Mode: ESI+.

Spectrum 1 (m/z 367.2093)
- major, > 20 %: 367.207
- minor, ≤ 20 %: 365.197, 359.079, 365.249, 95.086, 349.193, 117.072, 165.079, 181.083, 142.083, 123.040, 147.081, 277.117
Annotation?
Tentative composition C18H32NaO6+. This scan alone may not settle the call. Retention 4.1 min.

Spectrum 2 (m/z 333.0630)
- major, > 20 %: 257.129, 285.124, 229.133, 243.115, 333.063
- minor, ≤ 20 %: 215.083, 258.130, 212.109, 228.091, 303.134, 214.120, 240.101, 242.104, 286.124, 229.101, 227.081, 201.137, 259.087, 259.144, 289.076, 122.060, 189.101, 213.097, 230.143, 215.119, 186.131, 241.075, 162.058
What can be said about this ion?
Ion formula C12H14N4NaO4S+; adduct and structure open. Another ion of the same compound would help confirm this. Some main peaks are unassigned, so the spectrum may be mixed. Retention 3.9 min.

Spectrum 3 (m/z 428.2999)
- major, > 20 %: 144.102 [C7H14NO2+], 242.174 [C13H24NO3+], 126.091 [C7H12NO+], 356.244 [C19H34NO5+ (loss of C4H8O)], 98.098 [C6H12N+], 338.234 [C19H32NO4+ (loss of C4H10O2)], 428.297 [C23H42NO6+ (precursor)]
- minor, ≤ 20 %: 118.087 [C5H12NO2+], 121.104, 357.247, 145.106, 339.241, 383.177, 149.132 [C11H17+], 159.116 [C12H15+], 116.073, 392.279 [C23H38NO4+ (loss of 2 H2O)], 239.061, 253.138, 123.039, 255.121 [C13H19O5+], 425.305, 223.091, 310.135, 101.058, 224.160, 173.137, 408.279
What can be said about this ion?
Tentative composition C23H42NO6+. Retention 4.3 min.

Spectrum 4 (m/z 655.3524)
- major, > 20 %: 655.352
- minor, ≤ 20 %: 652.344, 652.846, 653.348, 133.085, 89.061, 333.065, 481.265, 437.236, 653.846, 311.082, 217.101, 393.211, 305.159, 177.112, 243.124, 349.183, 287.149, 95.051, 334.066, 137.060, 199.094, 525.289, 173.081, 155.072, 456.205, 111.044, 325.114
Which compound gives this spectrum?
Low-mass fragments fit 95.051 C6H7O+, 89.061 C4H9O2+. Retention 3.9 min.

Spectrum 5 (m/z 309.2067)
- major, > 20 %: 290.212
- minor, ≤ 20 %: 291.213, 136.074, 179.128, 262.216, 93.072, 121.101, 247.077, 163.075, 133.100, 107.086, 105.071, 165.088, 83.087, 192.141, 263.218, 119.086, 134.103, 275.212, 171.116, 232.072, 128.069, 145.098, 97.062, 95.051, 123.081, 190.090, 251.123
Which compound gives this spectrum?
Tentative composition C18H29O4+. This scan alone may not settle the call. Some main peaks are unassigned, so the spectrum may be mixed. Retention 4.2 min.

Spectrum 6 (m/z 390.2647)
- major, > 20 %: 390.264 [C23H36NO4+ (precursor)], 272.202 [C18H26NO+]
- minor, ≤ 20 %: 290.213 [C18H28NO2+], 292.225 [C18H30NO2+ (loss of C5H6O2)], 273.206, 388.252, 246.153, 275.194, 101.061 [C5H9O2+], 121.066 [C8H9O+], 291.226, 274.218 [C18H28NO+], 270.189 [C18H24NO+], 145.049 [C6H9O4+], 287.109
What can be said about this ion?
Ion C23H36NO4+, likely [M+H]+ of C23H35NO4; structure open. Retention 4.5 min.

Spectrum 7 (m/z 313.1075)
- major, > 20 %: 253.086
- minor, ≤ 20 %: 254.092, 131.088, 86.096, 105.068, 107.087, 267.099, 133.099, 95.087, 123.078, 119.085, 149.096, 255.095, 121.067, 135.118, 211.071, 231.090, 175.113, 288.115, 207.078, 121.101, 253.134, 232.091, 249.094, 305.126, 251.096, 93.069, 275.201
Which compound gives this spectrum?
Neutral losses: C2H4O2 to 253.086. Low-mass fragments fit 135.118 C10H15+, 107.087 C8H11+, 95.087 C7H11+, 86.096 C5H12N+. Retention 4.7 min.

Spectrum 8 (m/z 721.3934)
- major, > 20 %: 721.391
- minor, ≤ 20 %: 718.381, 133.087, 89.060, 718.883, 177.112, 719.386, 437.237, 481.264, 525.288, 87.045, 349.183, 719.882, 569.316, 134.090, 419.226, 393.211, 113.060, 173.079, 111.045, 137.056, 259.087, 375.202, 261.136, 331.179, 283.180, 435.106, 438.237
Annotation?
Low-mass fragments fit 89.060 C4H9O2+, 87.045 C4H7O2+. Retention 4.0 min.

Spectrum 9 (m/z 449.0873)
- major, > 20 %: 403.082 [C23H15O7+ (loss of CH2O2)], 404.085, 385.069 [C23H13O6+ (loss of CH2O2 + H2O)]
- minor, ≤ 20 %: 405.087, 136.062, 121.063, 386.098, 447.243, 357.074, 175.078, 171.035, 267.095, 432.212, 446.133, 149.060, 130.065, 138.095, 309.163, 312.095, 139.081, 297.039, 298.042, 375.090, 447.283, 197.129, 213.133, 111.079, 243.061
Identity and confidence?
Tentative composition C24H17O9+. This scan alone may not settle the call. Retention 4.1 min.

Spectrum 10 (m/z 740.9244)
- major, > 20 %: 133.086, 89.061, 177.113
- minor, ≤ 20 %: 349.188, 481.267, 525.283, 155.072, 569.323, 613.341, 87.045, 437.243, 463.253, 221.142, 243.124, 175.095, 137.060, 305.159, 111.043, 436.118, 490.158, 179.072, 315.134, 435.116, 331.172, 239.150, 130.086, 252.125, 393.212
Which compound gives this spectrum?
Low-mass fragments fit 89.061 C4H9O2+, 87.045 C4H7O2+. Retention 4.1 min.

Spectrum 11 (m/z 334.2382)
- major, > 20 %: 334.238 [C20H32NO3+ (precursor)]
- minor, ≤ 20 %: 272.201 [C18H26NO+ (loss of C2H6O2)], 190.122 [C12H16NO+], 290.217, 179.001, 121.101 [C9H13+], 273.207, 149.134 [C11H17+], 231.054, 275.123, 126.092 [C7H12NO+], 176.109 [C11H14NO+], 272.074, 215.061, 185.095, 316.224, 317.182, 221.074
Best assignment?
Tentative composition C20H32NO3+. Retention 4.3 min.

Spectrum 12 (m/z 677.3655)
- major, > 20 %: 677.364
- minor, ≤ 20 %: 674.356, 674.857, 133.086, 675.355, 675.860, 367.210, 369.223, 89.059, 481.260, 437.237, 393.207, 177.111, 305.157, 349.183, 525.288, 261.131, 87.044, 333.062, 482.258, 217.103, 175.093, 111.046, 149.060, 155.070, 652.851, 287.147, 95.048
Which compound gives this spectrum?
Low-mass fragments fit 89.059 C4H9O2+, 87.044 C4H7O2+. Retention 3.9 min.

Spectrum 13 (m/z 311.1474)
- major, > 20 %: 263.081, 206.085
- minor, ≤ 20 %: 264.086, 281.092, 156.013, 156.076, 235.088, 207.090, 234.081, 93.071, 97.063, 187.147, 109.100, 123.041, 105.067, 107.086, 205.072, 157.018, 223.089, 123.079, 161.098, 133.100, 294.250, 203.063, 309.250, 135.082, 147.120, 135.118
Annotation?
Tentative composition C14H24NaO6+. The call may need more than this one scan. Some main peaks are unassigned, so the spectrum may be mixed. Retention 4.1 min.

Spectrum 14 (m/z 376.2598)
- major, > 20 %: 376.260 [C21H34N3O3+ (precursor)], 302.187 [C17H24N3O2+ (loss of C4H10O)], 292.203 [C16H26N3O2+ (piece *Nc1cc(NC(=O)C(C)(C)C)cc(NC(=O)C(C)(C)C)c1)]
- minor, ≤ 20 %: 209.130 [C11H17N2O2+], 293.188, 275.176 [C16H23N2O2+ (piece *c1cc(NC(=O)C(C)(C)C)cc(NC(=O)C(C)(C)C)c1)], 218.129 [C12H16N3O+], 303.189, 208.144 [C11H18N3O+], 358.250 [C21H32N3O2+ (loss of H2O)], 219.112 [C12H15N2O2+], 294.189, 210.129, 126.056 [C6H8NO2+], 125.071 [C6H9N2O+], 274.194 [C16H24N3O+], 276.182, 191.117, 304.189, 260.150, 123.083
What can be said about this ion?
Likely CC(C)(C)C(=O)Nc1cc(NC(=O)C(C)(C)C)cc(NC(=O)C(C)(C)C)c1 (C21H33N3O3, [M+H]+). Class: Benzene and substituted derivatives. Retention 5.5 min.
Candidates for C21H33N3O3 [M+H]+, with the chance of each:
CC(C)(C)C(=O)Nc1cc(NC(=O)C(C)(C)C)cc(NC(=O)C(C)(C)C)c1: 0.71
none of these: 0.29

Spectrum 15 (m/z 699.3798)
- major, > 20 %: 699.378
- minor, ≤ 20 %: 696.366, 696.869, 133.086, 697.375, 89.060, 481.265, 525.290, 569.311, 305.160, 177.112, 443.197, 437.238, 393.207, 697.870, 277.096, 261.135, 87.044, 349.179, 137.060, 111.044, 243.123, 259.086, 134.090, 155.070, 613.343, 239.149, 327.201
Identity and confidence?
Low-mass fragments fit 89.060 C4H9O2+, 87.044 C4H7O2+. Retention 4.0 min.

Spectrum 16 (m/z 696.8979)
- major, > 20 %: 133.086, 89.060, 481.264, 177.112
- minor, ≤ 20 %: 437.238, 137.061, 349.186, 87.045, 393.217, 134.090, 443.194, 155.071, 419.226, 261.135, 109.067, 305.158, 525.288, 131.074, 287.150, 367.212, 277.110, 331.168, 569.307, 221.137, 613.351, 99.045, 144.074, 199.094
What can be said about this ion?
Low-mass fragments fit 89.060 C4H9O2+, 87.045 C4H7O2+. Retention 4.0 min.

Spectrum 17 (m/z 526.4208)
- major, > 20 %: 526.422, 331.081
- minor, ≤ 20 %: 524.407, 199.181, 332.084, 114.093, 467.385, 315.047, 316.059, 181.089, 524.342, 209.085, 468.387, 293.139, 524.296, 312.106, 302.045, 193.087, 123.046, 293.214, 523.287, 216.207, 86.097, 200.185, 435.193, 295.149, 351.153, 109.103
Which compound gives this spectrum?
Tentative composition C29H56N3O5+. The call may need more than this one scan. Retention 4.5 min.

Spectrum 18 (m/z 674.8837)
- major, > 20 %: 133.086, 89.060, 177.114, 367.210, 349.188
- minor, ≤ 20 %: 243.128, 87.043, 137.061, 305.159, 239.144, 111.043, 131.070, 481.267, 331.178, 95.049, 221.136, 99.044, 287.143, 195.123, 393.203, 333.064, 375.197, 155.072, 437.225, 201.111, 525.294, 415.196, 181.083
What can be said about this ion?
Low-mass fragments fit 89.060 C4H9O2+, 87.043 C4H7O2+. Retention 4.0 min.

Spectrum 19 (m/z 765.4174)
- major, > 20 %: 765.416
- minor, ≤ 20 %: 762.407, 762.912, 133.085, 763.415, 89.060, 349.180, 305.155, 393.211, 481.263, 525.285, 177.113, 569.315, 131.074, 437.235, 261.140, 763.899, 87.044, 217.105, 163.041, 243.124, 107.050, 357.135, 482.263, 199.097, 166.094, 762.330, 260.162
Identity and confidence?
Low-mass fragments fit 89.060 C4H9O2+, 87.044 C4H7O2+. Retention 4.1 min.

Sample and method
Sample origin: Rhinoceros unicornis
Instrument: maXis
Study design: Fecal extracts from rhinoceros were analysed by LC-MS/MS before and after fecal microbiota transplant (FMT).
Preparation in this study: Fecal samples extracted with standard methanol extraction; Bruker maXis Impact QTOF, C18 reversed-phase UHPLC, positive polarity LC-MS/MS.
Run details: extract: methanol; method: maXis C18 UHPLC positive; material: feces
Dataset: SD Zoo - Rhino FMT - Maxis
